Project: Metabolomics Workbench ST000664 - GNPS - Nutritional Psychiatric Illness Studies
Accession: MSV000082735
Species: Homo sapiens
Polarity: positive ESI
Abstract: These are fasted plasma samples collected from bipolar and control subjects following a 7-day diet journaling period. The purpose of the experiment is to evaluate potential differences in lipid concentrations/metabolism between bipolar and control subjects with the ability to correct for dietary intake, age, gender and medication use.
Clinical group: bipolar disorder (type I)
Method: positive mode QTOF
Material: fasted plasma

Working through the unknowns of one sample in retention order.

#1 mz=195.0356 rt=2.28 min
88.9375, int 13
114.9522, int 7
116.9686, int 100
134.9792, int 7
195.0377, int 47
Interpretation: Likely inorganic or metal-containing ion. Confidence 0.80.

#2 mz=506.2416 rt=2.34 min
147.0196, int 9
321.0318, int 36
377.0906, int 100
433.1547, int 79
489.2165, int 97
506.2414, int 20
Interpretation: C23H42NO7P2+; most likely C23H38O7P2 as [M+NH4]+. No structure assigned. Confidence 0.81.
Peak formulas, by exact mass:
  506.2414: precursor
  489.2165: C23H39O7P2+ loss of NH3
  433.1547: C19H31O7P2+ loss of C4H11N
  377.0906: C15H23O7P2+
Ranked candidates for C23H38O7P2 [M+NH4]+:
  CC(C)(C)c1cc(C(C)(C)C)c(OP2OCC3(CO2)COP(=O)(O)OC3)c(C(C)(C)C)c1 (in silico): 18%
  not listed: 82%

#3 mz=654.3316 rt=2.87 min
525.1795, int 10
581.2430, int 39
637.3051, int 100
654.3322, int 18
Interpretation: Ion formula probably C33H54NO8P2+. Confidence 0.51.
Peak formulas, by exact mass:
  654.3322: precursor
  637.3051: C33H51O8P2+ loss of NH3
  581.2430: C29H43O8P2+ loss of C4H11N
  525.1795: C25H35O8P2+
Ranked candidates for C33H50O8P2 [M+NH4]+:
  CC(C)(C)c1ccc(OP2(=O)OCC3(CO2)COP(=O)(Oc2ccc(C(C)(C)C)cc2C(C)(C)C)OC3)c(C(C)(C)C)c1: 38%
  not listed: 62%

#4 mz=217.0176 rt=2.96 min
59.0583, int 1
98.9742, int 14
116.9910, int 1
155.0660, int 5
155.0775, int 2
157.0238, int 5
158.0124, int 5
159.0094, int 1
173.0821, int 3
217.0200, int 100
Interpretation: Reads as iron adduct ion (FeC10H11NO+). Confidence 0.55.

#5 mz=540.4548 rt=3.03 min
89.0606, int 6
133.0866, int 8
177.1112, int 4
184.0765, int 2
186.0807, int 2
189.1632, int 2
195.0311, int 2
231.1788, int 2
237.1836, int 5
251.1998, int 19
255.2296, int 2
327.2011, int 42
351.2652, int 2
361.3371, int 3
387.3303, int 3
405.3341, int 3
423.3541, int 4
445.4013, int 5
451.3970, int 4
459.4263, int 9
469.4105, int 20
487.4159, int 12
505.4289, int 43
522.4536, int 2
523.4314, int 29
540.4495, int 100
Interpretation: Losses from the precursor: NH3 to 523.4314. Low-mass fragments fit 133.0866 C6H13O3+, 89.0606 C4H9O2+. Possible markers: 133.0866 (polyethylene glycol unit).

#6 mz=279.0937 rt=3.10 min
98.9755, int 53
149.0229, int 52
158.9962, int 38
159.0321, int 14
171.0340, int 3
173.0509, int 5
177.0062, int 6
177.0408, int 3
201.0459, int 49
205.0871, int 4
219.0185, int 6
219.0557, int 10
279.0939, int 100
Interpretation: Ion formula C18H16OP+; adduct and structure open. Much of the strong signal is not assigned to this ion.

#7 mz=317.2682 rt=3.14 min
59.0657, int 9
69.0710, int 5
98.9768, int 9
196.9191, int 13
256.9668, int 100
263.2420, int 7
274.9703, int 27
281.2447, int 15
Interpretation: C18H37O4+; most likely C18H36O4 as [M+H]+. No structure assigned. Much of the strong signal is not assigned to this ion.

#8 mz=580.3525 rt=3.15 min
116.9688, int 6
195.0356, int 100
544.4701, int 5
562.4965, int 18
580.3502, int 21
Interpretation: Candidate ion formulas, none certain: C28H56NO7P2+ (46% of fragment height).

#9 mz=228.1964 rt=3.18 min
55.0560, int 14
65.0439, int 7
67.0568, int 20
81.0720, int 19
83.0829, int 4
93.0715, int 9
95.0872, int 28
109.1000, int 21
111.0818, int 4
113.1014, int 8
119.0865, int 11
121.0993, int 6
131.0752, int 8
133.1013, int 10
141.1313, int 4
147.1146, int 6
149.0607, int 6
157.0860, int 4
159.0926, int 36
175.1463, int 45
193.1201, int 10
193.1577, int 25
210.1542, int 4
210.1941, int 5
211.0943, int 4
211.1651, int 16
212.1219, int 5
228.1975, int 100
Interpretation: Ion formula C13H26NO2+; adduct and structure open. This scan alone may not settle the call.

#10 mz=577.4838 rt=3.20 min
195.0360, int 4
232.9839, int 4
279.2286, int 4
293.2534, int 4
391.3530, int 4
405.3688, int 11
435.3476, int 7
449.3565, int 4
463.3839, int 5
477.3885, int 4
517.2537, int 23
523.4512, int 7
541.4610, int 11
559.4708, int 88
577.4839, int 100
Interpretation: Ion formula probably C36H65O5+. Confidence 0.56.
Peak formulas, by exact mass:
  577.4839: precursor
  559.4708: C36H63O4+ loss of H2O
  541.4610: C36H61O3+ loss of 2 H2O
  523.4512: C36H59O2+ loss of 3 H2O
  435.3476: C27H47O4+

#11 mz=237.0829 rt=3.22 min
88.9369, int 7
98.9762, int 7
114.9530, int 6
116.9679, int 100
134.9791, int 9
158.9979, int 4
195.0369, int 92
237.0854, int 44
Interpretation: Reads as calcium adduct ion (CaC8H21O3S+). Confidence 0.93.

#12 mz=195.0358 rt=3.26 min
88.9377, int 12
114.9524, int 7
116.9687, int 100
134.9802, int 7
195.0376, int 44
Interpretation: Likely inorganic or metal-containing ion. Confidence 0.80.

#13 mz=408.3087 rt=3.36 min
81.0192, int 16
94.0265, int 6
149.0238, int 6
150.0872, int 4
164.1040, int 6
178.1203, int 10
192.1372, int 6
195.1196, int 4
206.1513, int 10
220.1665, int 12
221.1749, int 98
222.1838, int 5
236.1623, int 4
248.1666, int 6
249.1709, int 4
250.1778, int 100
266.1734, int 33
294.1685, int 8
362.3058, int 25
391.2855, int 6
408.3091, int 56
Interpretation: Ion formula probably C24H42NO4+. This scan alone may not settle the call. Confidence 0.77.
Peak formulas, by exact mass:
  408.3091: precursor
  391.2855: C24H39O4+ loss of NH3
  362.3058: C23H40NO2+ loss of CH2O2
  294.1685: C16H24NO4+
  248.1666: C15H22NO2+
  221.1749: C11H25O4+
  149.0238: C8H5O3+
  81.0192: CH5O4+

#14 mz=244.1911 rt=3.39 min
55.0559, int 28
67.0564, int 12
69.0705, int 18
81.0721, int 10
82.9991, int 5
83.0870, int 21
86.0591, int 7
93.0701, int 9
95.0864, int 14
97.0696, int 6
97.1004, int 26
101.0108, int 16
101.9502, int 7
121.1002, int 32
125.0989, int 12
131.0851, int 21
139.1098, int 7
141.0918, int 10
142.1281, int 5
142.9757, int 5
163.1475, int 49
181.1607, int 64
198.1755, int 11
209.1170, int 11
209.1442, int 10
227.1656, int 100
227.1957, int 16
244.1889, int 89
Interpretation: Losses from the precursor: NH3 to 227.1656. Low-mass fragments fit 141.0918 C8H13O2+, 97.1004 C7H13+, 95.0864 C7H11+, 86.0591 C4H8NO+, 69.0705 C5H9+.

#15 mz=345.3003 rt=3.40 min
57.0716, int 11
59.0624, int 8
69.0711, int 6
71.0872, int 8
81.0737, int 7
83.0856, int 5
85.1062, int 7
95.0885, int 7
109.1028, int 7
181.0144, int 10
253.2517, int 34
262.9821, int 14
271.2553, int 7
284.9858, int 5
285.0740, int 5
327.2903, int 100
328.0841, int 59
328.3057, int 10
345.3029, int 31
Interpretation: C20H41O4+; most likely C20H40O4 as [M+H]+. No structure assigned. This scan alone may not settle the call. Confidence 0.87.
Peak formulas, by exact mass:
  345.3029: precursor
  327.2903: C20H39O3+ loss of H2O
  253.2517: C17H33O+ loss of C3H8O3
  83.0856: C6H11+
  69.0711: C5H9+

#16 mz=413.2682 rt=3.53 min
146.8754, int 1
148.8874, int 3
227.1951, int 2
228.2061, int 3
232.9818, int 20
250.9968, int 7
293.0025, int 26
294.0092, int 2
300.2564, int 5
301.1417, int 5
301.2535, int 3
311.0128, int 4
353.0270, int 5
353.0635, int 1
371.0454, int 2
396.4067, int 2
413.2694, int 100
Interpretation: Ion formula probably C24H38NaO4+.

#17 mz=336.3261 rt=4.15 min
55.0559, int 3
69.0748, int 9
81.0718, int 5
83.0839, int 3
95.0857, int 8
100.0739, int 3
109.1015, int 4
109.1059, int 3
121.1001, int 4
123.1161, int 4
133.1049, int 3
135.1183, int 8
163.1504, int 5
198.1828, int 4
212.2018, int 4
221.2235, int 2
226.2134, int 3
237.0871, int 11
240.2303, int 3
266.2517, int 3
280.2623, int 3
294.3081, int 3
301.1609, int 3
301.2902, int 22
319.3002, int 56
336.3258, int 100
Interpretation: Ion formula probably C22H42NO+. Confidence 0.80.
Peak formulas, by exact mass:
  336.3258: precursor
  319.3002: C22H39O+ loss of NH3
  301.2902: C22H37+ loss of H2O + NH3
  280.2623: C18H34NO+ loss of C4H8
  212.2018: C13H26NO+
  123.1161: C9H15+
  109.1015: C8H13+
  95.0857: C7H11+

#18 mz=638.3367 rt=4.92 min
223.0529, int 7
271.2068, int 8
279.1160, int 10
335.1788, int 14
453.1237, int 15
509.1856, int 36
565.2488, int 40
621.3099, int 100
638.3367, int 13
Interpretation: Ion formula probably C33H54NO7P2+. Confidence 0.59.
Peak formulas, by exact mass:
  638.3367: precursor
  621.3099: C33H51O7P2+ loss of NH3
  565.2488: C29H43O7P2+ loss of C4H11N
  509.1856: C25H35O7P2+
  453.1237: C21H27O7P2+
  271.2068: C19H27O+
  223.0529: C11H12O3P+
Ranked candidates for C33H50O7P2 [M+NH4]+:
  CC(C)(C)c1ccc(OP2OCC3(CO2)COP(=O)(Oc2ccc(C(C)(C)C)cc2C(C)(C)C)OC3)c(C(C)(C)C)c1: 39%
  not listed: 61%

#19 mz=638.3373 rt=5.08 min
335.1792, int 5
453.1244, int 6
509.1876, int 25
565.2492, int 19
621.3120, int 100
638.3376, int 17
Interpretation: Ion formula probably C33H54NO7P2+. Confidence 0.59.
Peak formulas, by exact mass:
  638.3376: precursor
  621.3120: C33H51O7P2+ loss of NH3
  565.2492: C29H43O7P2+ loss of C4H11N
  509.1876: C25H35O7P2+
  453.1244: C21H27O7P2+
Ranked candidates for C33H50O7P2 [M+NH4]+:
  CC(C)(C)c1ccc(OP2OCC3(CO2)COP(=O)(Oc2ccc(C(C)(C)C)cc2C(C)(C)C)OC3)c(C(C)(C)C)c1: 39%
  not listed: 61%
